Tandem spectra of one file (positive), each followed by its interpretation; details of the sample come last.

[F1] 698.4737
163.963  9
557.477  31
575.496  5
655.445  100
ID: Ion formula C36H70NNaO8P+; adduct and structure open. This scan alone may not settle the call. Much of the strong signal is not assigned to this ion. RT 18.3 min.

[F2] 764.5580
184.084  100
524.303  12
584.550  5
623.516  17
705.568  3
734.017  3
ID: Best ion formula, uncertain: C44H79NO7P+. Much of the strong signal is not assigned to this ion. RT 18.5 min.

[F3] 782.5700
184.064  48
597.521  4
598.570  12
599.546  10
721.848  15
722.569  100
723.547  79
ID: Best ion formula, uncertain: C44H81NO8P+. RT 19.3 min.

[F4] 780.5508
146.982  100 <C2H5NaO4P+>
184.074  17
465.238  7 <C23H39NaO6P+>
575.504  51 <C37H67O4+>
597.486  100
721.479  22 <C39H71NaO8P+ (C3H9N lost)>
780.552  6 <C42H80NNaO8P+ precursor>
ID: C42H80NNaO8P+; most likely C42H80NO8P as [M+Na]+. No structure assigned. Estimated probability 0.83. RT 19.4 min.

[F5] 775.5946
146.982  100
184.074  5 <C5H15NO4P+>
272.297  3
474.298  6 <C24H45NO6P+>
570.548  50
592.530  62 <C37H70NO4+ (C5H14NO4P lost)>
716.522  15 <C39H75NO8P+ (C3H9N lost)>
775.595  5 <C42H84N2O8P+ precursor>
ID: Best ion formula, uncertain: C42H84N2O8P+. This scan alone may not settle the call. Estimated probability 0.78. RT 19.5 min.

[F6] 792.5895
184.060  100 <C8H10NO4+>
651.582  8 <C41H80O3P+ (C5H3NO4 lost)>
732.560  28
733.568  15
ID: Best ion formula, uncertain: C46H83NO7P+. Estimated probability 0.82. RT 19.6 min.

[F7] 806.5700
146.982  43 <C2H5NaO4P+>
184.074  4
601.520  26 <C39H69O4+>
623.502  100
747.495  56 <C41H73NaO8P+ (C3H9N lost)>
806.569  32 <C44H82NNaO8P+ precursor>
ID: Probably PC 36:3, C44H82NO8P, as [M+Na]+. Estimated probability 0.84. RT 19.6 min.

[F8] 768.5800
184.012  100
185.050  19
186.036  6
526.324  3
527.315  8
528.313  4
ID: Best ion formula, uncertain: C44H81NO7P+. What was isolated is the M+2 isotope of that ion. RT 19.8 min.

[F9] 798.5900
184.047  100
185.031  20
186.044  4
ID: Best ion formula, uncertain: C45H83NO8P+. What was isolated is the M+2 isotope of that ion. RT 19.9 min.

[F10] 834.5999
184.051  73 <C12H8O2+•>
650.545  5
651.511  10
773.669  4
774.581  35 <C46H81NO6P+ (C2H4O2 lost)>
775.530  100 <C45H76O8P+ (C3H9N lost)>
ID: C48H85NO8P+; most likely C48H84NO8P as [M+H]+. No structure assigned. This scan alone may not settle the call. Estimated probability 0.78. RT 19.9 min.

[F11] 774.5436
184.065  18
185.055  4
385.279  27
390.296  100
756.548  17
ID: Best ion formula, uncertain: C45H77NO7P+. This scan alone may not settle the call. RT 20.0 min.

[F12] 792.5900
184.101  100
526.365  9 <C29H53NO5P+>
732.567  30 <C44H79NO5P+ (C2H4O2 lost)>
733.612  11
ID: Probably PC O-38:6, C46H82NO7P, as [M+H]+. This scan alone may not settle the call. Estimated probability 0.77. RT 20.0 min.

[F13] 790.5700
146.982  17 <C2H5NaO4P+>
585.525  18 <C39H69O3+>
607.507  43
731.500  100 <C41H73NaO7P+ (C3H9N lost)>
790.574  14 <C44H82NNaO7P+ precursor>
ID: C44H82NNaO7P+; most likely C44H82NO7P as [M+Na]+. No structure assigned. Estimated probability 0.77. RT 20.1 min.

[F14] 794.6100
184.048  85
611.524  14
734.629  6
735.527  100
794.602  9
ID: Best ion formula, uncertain: C46H85NO7P+. This scan alone may not settle the call. RT 20.1 min.

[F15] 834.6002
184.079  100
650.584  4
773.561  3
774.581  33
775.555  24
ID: Best ion formula, uncertain: C48H85NO8P+. Much of the strong signal is not assigned to this ion. RT 20.3 min.

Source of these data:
MS platform: LTQ Velos ETD
Method: LC-MS/MS lipidomics, positive mode
Run type: pooled QC
Dataset: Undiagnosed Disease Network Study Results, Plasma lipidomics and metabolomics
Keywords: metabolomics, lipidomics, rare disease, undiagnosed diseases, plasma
